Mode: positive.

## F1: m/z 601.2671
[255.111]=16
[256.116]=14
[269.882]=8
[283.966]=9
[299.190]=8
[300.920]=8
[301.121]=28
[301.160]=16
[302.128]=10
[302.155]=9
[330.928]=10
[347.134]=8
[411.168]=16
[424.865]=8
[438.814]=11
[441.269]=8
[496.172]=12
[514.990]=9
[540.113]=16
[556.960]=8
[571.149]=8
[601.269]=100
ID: Ion formula probably C33H37N4O7+. This scan alone may not settle the call. Confidence 0.70. Retention time: 2.9 min.
Annotated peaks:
  m/z 601.269 C33H37N4O7+ precursor
  m/z 496.172 C30H26NO6+ loss of C3H11N3O
  m/z 302.128 C19H16N3O+
  m/z 301.121 C21H17O2+
  m/z 256.116 C12H18NO5+
  m/z 255.111 C15H15N2O2+

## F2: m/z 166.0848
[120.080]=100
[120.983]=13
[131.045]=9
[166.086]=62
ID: Ion C9H12NO2+, likely [M+H]+ of C9H11NO2; structure open. Confidence 0.77. Retention time: 0.6 min.
Annotated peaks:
  m/z 166.086 C9H12NO2+ precursor
  m/z 120.080 C8H10N+ loss of CH2O2
Possible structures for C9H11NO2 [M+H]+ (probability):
  Phenylalanine, NC(Cc1ccccc1)C(=O)O, p=34%
  none of these, p=66%

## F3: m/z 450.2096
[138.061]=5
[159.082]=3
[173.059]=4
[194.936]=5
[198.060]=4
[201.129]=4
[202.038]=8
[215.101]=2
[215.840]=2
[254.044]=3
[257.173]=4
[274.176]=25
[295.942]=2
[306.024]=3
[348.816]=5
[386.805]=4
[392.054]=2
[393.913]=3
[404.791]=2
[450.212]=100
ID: Ion formula probably C23H32NO8+. This scan alone may not settle the call. Confidence 0.70. Retention time: 2.3 min.
Annotated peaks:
  m/z 450.212 C23H32NO8+ precursor
  m/z 257.173 C14H25O4+ loss of C9H7NO4
  m/z 198.060 C5H12NO7+
  m/z 173.059 C11H9O2+
Possible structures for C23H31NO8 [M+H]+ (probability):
  CN1CCC23CCCCC2C1C(O)c1ccc(OC2OC(C(=O)O)C(O)C(O)C2O)cc13, p=8%
  COc1cc(C=C2CCCCC2N2CCC2)ccc1OC1OC(C(=O)O)C(O)C(O)C1O, p=3%
  none of these, p=89%

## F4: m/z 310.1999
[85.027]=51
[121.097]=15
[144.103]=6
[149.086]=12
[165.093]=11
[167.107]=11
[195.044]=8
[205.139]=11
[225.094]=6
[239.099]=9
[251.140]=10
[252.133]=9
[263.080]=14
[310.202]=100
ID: Ion formula probably C17H28NO4+. This scan alone may not settle the call. Retention time: 3.1 min.

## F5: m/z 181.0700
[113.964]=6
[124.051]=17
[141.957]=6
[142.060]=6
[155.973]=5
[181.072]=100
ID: Ion C7H9N4O2+, likely [M+H]+ of C7H8N4O2; structure open. Retention time: 1.8 min.

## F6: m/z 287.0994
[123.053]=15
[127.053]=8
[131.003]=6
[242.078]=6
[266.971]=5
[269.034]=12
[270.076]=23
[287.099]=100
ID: The ion is C13H16N2NaO4+. This scan alone may not settle the call. Retention time: 2.2 min.

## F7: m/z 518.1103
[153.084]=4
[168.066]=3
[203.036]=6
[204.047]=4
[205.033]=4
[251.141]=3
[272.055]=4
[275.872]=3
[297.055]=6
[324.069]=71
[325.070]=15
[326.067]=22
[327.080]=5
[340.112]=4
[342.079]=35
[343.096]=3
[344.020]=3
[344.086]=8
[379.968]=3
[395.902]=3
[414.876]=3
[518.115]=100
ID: Tentatively 1-hydroxymidazolam beta-glucuronide, O=C(O)C1OC(OCc2ncc3n2-c2ccc(Cl)cc2C(c2ccccc2F)=NC3)C(O)C(O)C1O or a related isomer (C24H21ClFN3O7, [M+H]+). Class: Benzodiazepines. Confidence 0.61. Retention time: 2.8 min.
Annotated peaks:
  m/z 518.115 C24H22ClFN3O7+ precursor
  m/z 342.079 C18H14ClFN3O+ loss of C6H8O6
  m/z 205.033 C7H9O7+
  m/z 204.047 C7H10NO6+
Possible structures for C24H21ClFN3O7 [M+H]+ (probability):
  1-hydroxymidazolam beta-glucuronide, O=C(O)C1OC(OCc2ncc3n2-c2ccc(Cl)cc2C(c2ccccc2F)=NC3)C(O)C(O)C1O, p=61%
  4-hydroxymidazolam beta-glucuronide, Cc1ncc2n1-c1ccc(Cl)cc1C(c1ccccc1F)=NC2OC1OC(C(=O)O)C(O)C(O)C1O, p=5%
  none of these, p=34%

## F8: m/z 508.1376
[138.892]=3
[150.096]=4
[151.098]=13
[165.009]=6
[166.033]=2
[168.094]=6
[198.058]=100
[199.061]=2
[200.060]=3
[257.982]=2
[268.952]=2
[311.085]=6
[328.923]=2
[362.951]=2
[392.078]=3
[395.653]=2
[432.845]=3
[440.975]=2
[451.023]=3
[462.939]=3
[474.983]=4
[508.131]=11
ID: Ion formula probably C22H26N3O9S+. Confidence 0.54. Retention time: 2.1 min.
Annotated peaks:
  m/z 508.131 C22H26N3O9S+ precursor
  m/z 165.009 C7H5N2OS+
Possible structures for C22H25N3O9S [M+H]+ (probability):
  COc1c(C)cnc(CS(=O)c2nc3ccc(OC4OC(C(=O)O)C(O)C(O)C4O)cc3[nH]2)c1C (in silico), p=14%
  none of these, p=86%

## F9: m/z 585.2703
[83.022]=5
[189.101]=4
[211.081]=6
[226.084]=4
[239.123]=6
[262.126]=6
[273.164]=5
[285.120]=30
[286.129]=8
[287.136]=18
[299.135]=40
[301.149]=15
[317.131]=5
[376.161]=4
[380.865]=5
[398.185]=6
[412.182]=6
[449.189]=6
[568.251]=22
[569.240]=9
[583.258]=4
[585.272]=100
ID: Ion formula probably C33H37N4O6+. Class: Tetrapyrroles and derivatives. Confidence 0.84. Retention time: 2.9 min.
Annotated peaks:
  m/z 585.272 C33H37N4O6+ precursor
  m/z 569.240 C32H33N4O6+ loss of CH4
  m/z 412.182 C22H26N3O5+ loss of C11H11NO
  m/z 376.161 C22H22N3O3+
  m/z 317.131 C25H17+
  m/z 301.149 C12H21N4O5+
  m/z 273.164 C21H21+
  m/z 262.126 C11H20NO6+
  m/z 239.123 C8H19N2O6+
  m/z 226.084 C14H12NO2+
  m/z 211.081 C8H11N4O3+
  m/z 189.101 C11H13N2O+
  m/z 83.022 C3H3N2O+
Possible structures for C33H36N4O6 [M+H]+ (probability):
  C=Cc1c(O)[nH]c(=Cc2[nH]c(Cc3[nH]c(C=c4[nH]c(O)c(C=C)c4=C)c(C)c3CCC(=O)O)c(CCC(=O)O)c2C)c1=C, p=5%
  C=CC1=C(C)C(=O)NC1=Cc1[nH]c(Cc2[nH]c(C=C3NC(=O)C(C)=C3C=C)c(C)c2CCC(=O)O)c(CCC(=O)O)c1C, p=4%
  C=Cc1c(Cc2[nH]c(C=c3[nH]c(O)c(CCC(=O)O)c3=C)c(C)c2C=C)[nH]c(C=c2[nH]c(O)c(CCC(=O)O)c2=C)c1C, p=4%
  none of these, p=87%

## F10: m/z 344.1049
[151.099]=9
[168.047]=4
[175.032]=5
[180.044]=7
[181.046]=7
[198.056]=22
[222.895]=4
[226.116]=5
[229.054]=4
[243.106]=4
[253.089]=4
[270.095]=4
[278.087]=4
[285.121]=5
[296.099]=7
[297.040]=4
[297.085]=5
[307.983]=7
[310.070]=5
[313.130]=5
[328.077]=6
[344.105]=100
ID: Precursor loses CH4S to 296.099. Ranked ion formulas (unconfirmed): C15H17F3N3OS+ (score 0.63, explains 81%). The first would be C15H16F3N3OS as [M+H]+. Under C15H17F3N3OS+: fragment formulas: 297.085 C14H15F2N2OS+, 285.121 C14H16F3N2O+, 278.087 C14H11F3N3+, 243.106 C12H14F3N2+, 198.056 C7H11F3NS+, 168.047 C8H10NOS+. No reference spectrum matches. Retention time: 2.8 min.

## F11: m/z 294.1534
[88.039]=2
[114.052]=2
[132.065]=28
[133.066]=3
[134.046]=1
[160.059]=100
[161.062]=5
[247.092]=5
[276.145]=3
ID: Ion C12H24NO7+, likely [M+H]+ of C12H23NO7; structure open. Class: Carboxylic acids and derivatives. Confidence 0.77. Retention time: 0.4 min.
Annotated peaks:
  m/z 160.059 C6H10NO4+ loss of C6H14O3
  m/z 132.065 C5H10NO3+ loss of C7H14O4

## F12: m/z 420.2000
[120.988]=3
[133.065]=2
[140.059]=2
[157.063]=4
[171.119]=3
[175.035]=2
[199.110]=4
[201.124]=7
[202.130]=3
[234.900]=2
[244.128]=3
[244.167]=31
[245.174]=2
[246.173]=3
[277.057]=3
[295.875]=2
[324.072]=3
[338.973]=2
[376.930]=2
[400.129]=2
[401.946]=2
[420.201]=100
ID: Ion formula probably C22H30NO7+. Confidence 0.51. Retention time: 2.2 min.
Annotated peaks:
  m/z 420.201 C22H30NO7+ precursor
  m/z 245.174 C13H25O4+ loss of C9H5NO3
  m/z 244.167 C16H22NO+ loss of C6H8O6
  m/z 201.124 C14H17O+
  m/z 199.110 C14H15O+
  m/z 157.063 C11H9O+
  m/z 133.065 C9H9O+
Possible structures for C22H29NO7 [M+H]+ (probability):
  O=C(O)C1OC(Oc2ccc3c(c2)C24CCCCC2C(C3)NCC4)C(O)C(O)C1O, p=49%
  none of these, p=51%

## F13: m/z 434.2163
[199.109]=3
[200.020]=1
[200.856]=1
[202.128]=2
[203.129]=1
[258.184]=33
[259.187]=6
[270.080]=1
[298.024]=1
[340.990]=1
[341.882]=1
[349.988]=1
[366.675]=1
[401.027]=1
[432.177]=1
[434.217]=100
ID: Tentatively dextrorphan O-glucuronide, CN1CCC23CCCCC2C1Cc1ccc(OC2OC(C(=O)O)C(O)C(O)C2O)cc13 or a related isomer (C23H31NO7, [M+H]+). Class: Morphinans. Confidence 0.66. Retention time: 2.2 min.
Annotated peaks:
  m/z 434.217 C23H32NO7+ precursor
  m/z 258.184 C17H24NO+ loss of C6H8O6
  m/z 199.109 C14H15O+
Possible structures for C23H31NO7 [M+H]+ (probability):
  dextrorphan O-glucuronide, CN1CCC23CCCCC2C1Cc1ccc(OC2OC(C(=O)O)C(O)C(O)C2O)cc13, p=66%
  C[N+]1(C2OC(C(=O)[O-])C(O)C(O)C2O)CCC23CCCCC2C1Cc1ccc(O)cc13 (in silico), p=3%
  none of these, p=31%

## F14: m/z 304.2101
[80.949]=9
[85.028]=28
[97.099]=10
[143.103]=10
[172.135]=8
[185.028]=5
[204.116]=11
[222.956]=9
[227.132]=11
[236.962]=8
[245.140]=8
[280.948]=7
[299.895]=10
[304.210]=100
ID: The ion is C15H30NO5+. This scan alone may not settle the call. Retention time: 2.6 min.

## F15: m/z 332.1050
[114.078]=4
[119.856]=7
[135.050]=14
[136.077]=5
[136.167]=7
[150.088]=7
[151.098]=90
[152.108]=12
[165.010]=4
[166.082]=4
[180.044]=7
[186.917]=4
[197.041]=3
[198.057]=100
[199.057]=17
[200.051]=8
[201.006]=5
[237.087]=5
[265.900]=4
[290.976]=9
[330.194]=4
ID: [M+H]+ of C16H17N3O3S, probably COc1c(C)cnc(CS(=O)c2nc3ccc(O)cc3[nH]2)c1C. Class: Benzimidazoles. Confidence 0.72. Retention time: 2.4 min.
Annotated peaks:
  m/z 200.051 C12H10NS+ loss of C4H8N2O3
  m/z 199.057 C13H11S+ loss of C3H7N3O3
  m/z 198.057 C9H12NO2S+ (*S(=O)Cc1ncc(C)c(OC)c1C)
  m/z 165.010 C7H5N2OS+ loss of C9H13NO2
  m/z 150.088 C4H12N3O3+ loss of C12H6S
Possible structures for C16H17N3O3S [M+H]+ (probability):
  COc1c(C)cnc(CS(=O)c2nc3ccc(O)cc3[nH]2)c1C, p=72%
  COc1c(C)cnc(CS(=O)c2nc3c([nH]2)C=CCC3=O)c1C, p=3%
  none of these, p=25%

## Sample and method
Source: Homo sapiens
Mass spectrometer: maXis
Preparation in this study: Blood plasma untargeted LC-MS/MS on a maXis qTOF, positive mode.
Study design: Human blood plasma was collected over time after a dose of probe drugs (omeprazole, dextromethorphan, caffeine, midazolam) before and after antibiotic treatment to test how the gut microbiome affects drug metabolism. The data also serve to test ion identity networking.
Method: LC-MS/MS positive mode maXis
Treatment: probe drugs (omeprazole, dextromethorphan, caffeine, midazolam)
Time: 120 min after dosing
Material: blood plasma
Clinical group: after antibiotics
Title: INN - Drug Metabolism Blood
